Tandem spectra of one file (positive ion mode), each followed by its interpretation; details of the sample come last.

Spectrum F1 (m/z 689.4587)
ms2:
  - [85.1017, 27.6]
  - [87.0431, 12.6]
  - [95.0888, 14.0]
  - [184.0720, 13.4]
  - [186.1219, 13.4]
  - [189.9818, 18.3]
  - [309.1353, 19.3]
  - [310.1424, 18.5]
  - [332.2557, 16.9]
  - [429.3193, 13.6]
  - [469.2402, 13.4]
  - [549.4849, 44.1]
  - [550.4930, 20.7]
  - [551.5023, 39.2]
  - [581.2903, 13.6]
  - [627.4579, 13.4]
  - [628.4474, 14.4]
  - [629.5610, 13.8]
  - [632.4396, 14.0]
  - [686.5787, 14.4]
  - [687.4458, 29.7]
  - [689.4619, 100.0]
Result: Small ions: 87.0431 C4H7O2+, 85.1017 C6H13+. Retention 633 s.

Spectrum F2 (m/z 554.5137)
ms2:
  - [87.0438, 6.5, "C4H7O2+"]
  - [113.1339, 6.6]
  - [123.9660, 7.1]
  - [135.1198, 7.1]
  - [174.0581, 6.6]
  - [198.2207, 7.0, "C13H28N+"]
  - [252.2693, 28.0, "C17H34N+"]
  - [253.2718, 12.9]
  - [254.2658, 6.6]
  - [263.2394, 7.3]
  - [264.2696, 100.0, "C18H34N+"]
  - [264.3177, 6.9]
  - [265.2697, 21.8]
  - [282.2794, 19.5, "C18H36NO+"]
  - [283.2818, 16.1]
  - [284.2891, 6.3]
  - [286.3132, 6.7]
  - [391.3855, 6.7]
  - [535.3075, 6.6]
  - [536.5079, 8.3, "C34H66NO3+"]
  - [552.5474, 7.3]
  - [552.6365, 9.1]
Result: Probably Cer 34:1;O3, C34H67NO4, as [M+H]+. Retention 710 s.

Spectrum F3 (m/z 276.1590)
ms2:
  - [108.0873, 10.1]
  - [111.8771, 9.2]
  - [117.0706, 16.6, "C9H9+"]
  - [133.0503, 13.1]
  - [146.0620, 34.6]
  - [147.0680, 15.0]
  - [148.0755, 15.3, "C9H10NO+"]
  - [158.0627, 8.2]
  - [174.0513, 11.8]
  - [175.0618, 100.0]
  - [176.0666, 7.8]
  - [186.0562, 8.1]
  - [188.0691, 28.0, "C11H10NO2+"]
  - [189.0760, 10.2]
  - [200.0693, 9.4]
  - [201.0770, 9.5]
  - [201.1023, 10.2]
  - [202.0882, 31.1]
  - [215.0854, 8.8]
  - [218.1280, 9.4]
  - [274.1767, 19.0]
  - [276.1571, 14.1, "C16H22NO3+ precursor"]
Result: Likely formula C16H21NO3 ([M+H]+, ion C16H22NO3+). Retention 503 s.
Ranked candidates for C16H21NO3 [M+H]+: 3-hydroxy-2-(7-hydroxyheptyl)-1H-quinolin-4-one, OCCCCCCCc1nc2ccccc2c(O)c1O (in silico): 0.11; none of these: 0.89

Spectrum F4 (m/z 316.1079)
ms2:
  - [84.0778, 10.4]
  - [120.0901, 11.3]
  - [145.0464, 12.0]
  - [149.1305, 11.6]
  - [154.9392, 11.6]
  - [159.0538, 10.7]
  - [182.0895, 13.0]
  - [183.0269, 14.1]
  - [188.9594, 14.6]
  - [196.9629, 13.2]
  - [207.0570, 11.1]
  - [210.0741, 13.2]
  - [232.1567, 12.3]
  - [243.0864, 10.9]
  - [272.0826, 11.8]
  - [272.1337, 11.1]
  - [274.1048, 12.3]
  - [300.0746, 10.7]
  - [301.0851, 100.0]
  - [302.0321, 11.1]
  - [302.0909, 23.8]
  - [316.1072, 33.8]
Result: Best ion formula, uncertain: C19H14N3O2+. Retention 255 s.

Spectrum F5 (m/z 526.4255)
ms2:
  - [102.0705, 8.3]
  - [115.0767, 8.0, "C6H11O2+"]
  - [160.0708, 7.4]
  - [162.0588, 10.1]
  - [184.1690, 12.6, "C11H22NO+"]
  - [242.2811, 7.7]
  - [258.1424, 14.4]
  - [260.1639, 33.3, "C16H22NO2+"]
  - [261.1672, 9.3]
  - [286.1750, 8.2]
  - [288.1947, 100.0, "C18H26NO2+"]
  - [289.2031, 32.6]
  - [290.2076, 9.0]
  - [302.2880, 9.3]
  - [327.2202, 9.0]
  - [382.3301, 8.3, "C23H44NO3+"]
  - [393.2868, 8.2]
  - [395.0272, 10.9]
  - [506.5147, 8.6]
  - [512.6158, 8.2]
  - [523.3845, 8.8]
  - [523.6259, 7.5]
Result: Best ion formula, uncertain: C34H56NO3+. Retention 766 s.

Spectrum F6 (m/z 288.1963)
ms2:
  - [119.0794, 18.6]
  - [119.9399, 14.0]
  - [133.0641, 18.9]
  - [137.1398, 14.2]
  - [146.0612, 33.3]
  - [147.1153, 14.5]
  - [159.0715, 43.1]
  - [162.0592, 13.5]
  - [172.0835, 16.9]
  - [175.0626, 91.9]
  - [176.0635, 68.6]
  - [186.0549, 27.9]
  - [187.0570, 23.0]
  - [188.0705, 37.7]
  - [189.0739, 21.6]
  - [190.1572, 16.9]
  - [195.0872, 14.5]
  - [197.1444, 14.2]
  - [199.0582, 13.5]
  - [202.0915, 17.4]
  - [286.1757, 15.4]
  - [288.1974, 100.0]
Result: Ion formula C18H26NO2+; adduct and structure open. Much of the strong signal is not assigned to this ion. Retention 420 s.

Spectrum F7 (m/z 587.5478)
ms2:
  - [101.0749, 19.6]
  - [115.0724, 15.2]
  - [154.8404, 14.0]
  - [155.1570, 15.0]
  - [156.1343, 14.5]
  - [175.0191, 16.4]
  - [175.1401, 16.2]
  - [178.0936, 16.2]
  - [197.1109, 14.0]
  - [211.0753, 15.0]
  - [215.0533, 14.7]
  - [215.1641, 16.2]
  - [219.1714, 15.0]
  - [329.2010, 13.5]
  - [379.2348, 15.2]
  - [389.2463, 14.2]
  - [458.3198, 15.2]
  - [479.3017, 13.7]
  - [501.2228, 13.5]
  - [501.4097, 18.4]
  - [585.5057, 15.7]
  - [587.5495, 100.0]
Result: Best ion formula, uncertain: C36H72N2NaO2+. Another ion of the same compound would help confirm this. Much of the strong signal is not assigned to this ion. Retention 649 s.

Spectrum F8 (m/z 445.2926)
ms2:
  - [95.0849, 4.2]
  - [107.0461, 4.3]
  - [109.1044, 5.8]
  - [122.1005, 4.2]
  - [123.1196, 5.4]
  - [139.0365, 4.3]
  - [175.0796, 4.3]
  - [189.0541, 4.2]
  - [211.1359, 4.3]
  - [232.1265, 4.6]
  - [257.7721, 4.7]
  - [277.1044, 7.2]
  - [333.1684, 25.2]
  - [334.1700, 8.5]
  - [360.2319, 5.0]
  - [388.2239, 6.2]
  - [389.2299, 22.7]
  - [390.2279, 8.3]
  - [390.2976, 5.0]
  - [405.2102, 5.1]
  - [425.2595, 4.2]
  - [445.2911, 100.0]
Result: Best ion formula, uncertain: C25H42NaO5+. Another ion of the same compound would help confirm this. Retention 537 s.

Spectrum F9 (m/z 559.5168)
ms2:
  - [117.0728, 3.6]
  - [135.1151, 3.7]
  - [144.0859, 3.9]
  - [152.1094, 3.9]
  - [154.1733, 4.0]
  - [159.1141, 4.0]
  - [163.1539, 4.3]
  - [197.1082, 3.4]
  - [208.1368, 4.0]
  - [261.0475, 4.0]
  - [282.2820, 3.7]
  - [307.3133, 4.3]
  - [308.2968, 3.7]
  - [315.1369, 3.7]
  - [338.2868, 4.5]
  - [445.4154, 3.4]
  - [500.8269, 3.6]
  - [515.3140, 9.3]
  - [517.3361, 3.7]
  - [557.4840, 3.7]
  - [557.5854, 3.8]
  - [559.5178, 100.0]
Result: Best ion formula, uncertain: C34H68N2NaO2+. Another ion of the same compound would help confirm this. Retention 630 s.

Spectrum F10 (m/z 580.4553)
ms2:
  - [107.0477, 16.2]
  - [150.0916, 21.6, "C9H12NO+"]
  - [163.1069, 13.7]
  - [168.1076, 14.8]
  - [179.0763, 9.3]
  - [190.1228, 36.4, "C12H16NO+"]
  - [191.1222, 14.4]
  - [192.1390, 20.9, "C12H18NO+"]
  - [216.1021, 12.8, "C13H14NO2+"]
  - [218.1159, 23.0, "C13H16NO2+"]
  - [236.1306, 18.6]
  - [246.1108, 9.3, "C14H16NO3+"]
  - [262.1081, 20.8, "C14H16NO4+"]
  - [264.1217, 100.0, "C14H18NO4+"]
  - [265.1251, 39.1]
  - [282.1358, 12.7, "C14H20NO5+"]
  - [299.3228, 9.3]
  - [363.1739, 12.3]
  - [497.2769, 34.4]
  - [498.2804, 15.5]
  - [539.3243, 22.2]
  - [540.3301, 22.1]
Result: Best ion formula, uncertain: C34H62NO6+. Another ion of the same compound would help confirm this. Retention 620 s.

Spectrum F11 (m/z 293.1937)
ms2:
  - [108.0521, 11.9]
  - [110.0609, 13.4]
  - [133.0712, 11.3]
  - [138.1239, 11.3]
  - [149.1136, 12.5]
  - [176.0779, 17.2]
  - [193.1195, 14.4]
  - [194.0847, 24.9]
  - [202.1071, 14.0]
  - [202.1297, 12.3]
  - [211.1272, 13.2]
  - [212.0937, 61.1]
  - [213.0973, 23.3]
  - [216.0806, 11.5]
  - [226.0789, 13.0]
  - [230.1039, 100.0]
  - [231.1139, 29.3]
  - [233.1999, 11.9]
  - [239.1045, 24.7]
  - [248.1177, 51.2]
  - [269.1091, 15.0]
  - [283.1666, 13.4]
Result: Neutral losses: C3H9NO2 to 202.1297. Small ions: 110.0609 C6H8NO+. Retention 239 s.

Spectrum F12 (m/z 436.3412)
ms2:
  - [105.0318, 10.7]
  - [122.0147, 10.5]
  - [149.0232, 100.0, "C8H5O3+"]
  - [150.0272, 9.0]
  - [151.1570, 9.8]
  - [165.1709, 10.3]
  - [167.0383, 10.7]
  - [173.0547, 10.8]
  - [173.1384, 9.3]
  - [179.0710, 10.0, "C10H11O3+"]
  - [180.9822, 10.2]
  - [193.0765, 8.3]
  - [196.9730, 13.9]
  - [214.9860, 8.6]
  - [217.1219, 9.0, "C14H17O2+"]
  - [235.0246, 10.0]
  - [240.9646, 9.6]
  - [263.0600, 11.0]
  - [267.2663, 9.1, "C18H35O+"]
  - [291.0864, 10.8]
  - [326.9827, 9.0]
  - [344.9880, 8.3]
Result: Best ion formula, uncertain: C26H46NO4+. Retention 588 s.

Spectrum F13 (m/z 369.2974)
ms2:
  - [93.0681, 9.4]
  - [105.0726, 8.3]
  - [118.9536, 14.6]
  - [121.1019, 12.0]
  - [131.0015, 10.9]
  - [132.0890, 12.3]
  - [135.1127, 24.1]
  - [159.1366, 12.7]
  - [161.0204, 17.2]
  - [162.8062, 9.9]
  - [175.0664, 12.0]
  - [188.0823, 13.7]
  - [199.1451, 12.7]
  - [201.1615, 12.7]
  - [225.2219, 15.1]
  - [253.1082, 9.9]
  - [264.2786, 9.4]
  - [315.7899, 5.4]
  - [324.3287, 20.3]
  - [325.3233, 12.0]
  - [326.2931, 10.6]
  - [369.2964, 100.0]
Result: Neutral losses: HNCO to 326.2931. Small ions: 121.1019 C9H13+. Retention 516 s.

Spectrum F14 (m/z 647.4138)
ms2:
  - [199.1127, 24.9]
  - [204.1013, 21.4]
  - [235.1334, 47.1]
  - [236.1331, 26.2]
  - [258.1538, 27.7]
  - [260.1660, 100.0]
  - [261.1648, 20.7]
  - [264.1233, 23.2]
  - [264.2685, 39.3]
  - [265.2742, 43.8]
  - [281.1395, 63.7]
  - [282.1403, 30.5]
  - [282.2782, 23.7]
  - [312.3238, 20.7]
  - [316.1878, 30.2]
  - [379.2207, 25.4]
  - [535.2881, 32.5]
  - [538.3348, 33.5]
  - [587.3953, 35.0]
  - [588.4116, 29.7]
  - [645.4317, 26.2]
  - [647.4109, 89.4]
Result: Neutral losses: C2H4O2 to 587.3953. Retention 593 s.

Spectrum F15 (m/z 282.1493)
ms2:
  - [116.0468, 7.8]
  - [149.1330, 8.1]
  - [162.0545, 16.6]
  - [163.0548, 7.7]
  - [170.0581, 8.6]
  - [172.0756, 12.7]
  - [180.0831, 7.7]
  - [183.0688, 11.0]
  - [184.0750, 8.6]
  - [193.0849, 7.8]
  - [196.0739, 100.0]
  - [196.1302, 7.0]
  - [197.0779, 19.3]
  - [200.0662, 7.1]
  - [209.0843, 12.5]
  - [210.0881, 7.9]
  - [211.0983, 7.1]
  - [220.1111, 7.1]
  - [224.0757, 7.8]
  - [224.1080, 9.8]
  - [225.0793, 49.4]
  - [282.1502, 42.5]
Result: Likely formula C18H19NO2 ([M+H]+, ion C18H20NO2+). Retention 357 s.

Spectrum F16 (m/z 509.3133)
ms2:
  - [137.0815, 8.7]
  - [168.9839, 7.7]
  - [181.7892, 9.0]
  - [188.9638, 7.8]
  - [242.7267, 5.9]
  - [244.1670, 10.6, "C14H23NNaO+"]
  - [264.0911, 7.1]
  - [264.1331, 6.0]
  - [266.1511, 100.0, "C16H21NNaO+"]
  - [266.1894, 13.3]
  - [266.8149, 6.4]
  - [267.1575, 8.7]
  - [270.0130, 7.3]
  - [300.1764, 10.8, "C22H22N+"]
  - [315.1226, 6.0]
  - [316.6806, 6.1]
  - [316.8292, 7.3]
  - [327.9288, 7.2]
  - [341.2912, 6.6]
  - [357.1259, 6.5]
  - [360.1336, 8.2]
  - [384.9152, 7.6]
Result: Best ion formula, uncertain: C32H42N2NaO2+. This scan alone may not settle the call. Retention 326 s.

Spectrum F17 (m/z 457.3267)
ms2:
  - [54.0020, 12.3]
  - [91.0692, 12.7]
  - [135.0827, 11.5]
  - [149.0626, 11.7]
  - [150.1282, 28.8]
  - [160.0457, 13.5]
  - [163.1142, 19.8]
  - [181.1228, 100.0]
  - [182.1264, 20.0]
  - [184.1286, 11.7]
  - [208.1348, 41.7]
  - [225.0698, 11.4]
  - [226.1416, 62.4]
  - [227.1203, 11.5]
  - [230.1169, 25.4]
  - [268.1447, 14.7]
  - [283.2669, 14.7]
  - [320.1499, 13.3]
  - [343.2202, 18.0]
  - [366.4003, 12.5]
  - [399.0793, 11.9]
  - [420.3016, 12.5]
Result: Small ions: 150.1282 C10H16N+. Retention 470 s.

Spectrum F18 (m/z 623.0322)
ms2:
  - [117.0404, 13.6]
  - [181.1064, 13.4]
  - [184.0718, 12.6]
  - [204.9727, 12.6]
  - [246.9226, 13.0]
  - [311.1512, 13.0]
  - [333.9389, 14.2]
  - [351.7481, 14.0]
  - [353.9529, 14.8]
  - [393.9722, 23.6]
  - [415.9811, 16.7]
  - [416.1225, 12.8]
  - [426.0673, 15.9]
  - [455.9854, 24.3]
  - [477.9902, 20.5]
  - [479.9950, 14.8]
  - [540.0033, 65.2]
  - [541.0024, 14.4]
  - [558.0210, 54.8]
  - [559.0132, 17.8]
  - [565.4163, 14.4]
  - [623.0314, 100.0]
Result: Neutral losses: CH2O2 + H2O to 559.0132. Retention 506 s.

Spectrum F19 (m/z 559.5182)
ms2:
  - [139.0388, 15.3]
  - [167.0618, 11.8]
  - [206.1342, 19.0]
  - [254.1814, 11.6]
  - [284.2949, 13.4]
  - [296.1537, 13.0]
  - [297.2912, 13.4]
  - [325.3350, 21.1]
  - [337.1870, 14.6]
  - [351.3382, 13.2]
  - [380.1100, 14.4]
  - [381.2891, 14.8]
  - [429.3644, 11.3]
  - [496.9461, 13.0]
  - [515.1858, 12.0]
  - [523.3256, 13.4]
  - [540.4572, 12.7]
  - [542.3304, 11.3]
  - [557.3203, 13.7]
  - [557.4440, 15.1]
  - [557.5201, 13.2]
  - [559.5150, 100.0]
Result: Best ion formula, uncertain: C34H68N2NaO2+. Another ion of the same compound would help confirm this. Retention 674 s.

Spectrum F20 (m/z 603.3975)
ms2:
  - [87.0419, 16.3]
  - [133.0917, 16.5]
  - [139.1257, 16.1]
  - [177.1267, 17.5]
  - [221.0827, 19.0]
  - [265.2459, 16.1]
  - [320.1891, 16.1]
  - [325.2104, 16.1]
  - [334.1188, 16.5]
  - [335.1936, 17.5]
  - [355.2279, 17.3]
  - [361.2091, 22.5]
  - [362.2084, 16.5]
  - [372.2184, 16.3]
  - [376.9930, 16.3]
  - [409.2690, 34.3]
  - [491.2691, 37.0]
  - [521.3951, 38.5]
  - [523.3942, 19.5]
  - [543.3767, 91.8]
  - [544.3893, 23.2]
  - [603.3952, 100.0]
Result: Neutral losses: C2H4O2 to 543.3767. Retention 525 s.

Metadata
Source given for the study: Homo sapiens
Instrument: maXis
Preparation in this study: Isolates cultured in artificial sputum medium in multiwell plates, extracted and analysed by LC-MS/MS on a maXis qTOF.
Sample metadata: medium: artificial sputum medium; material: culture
Data set: CF Strains ASM Media
MassIVE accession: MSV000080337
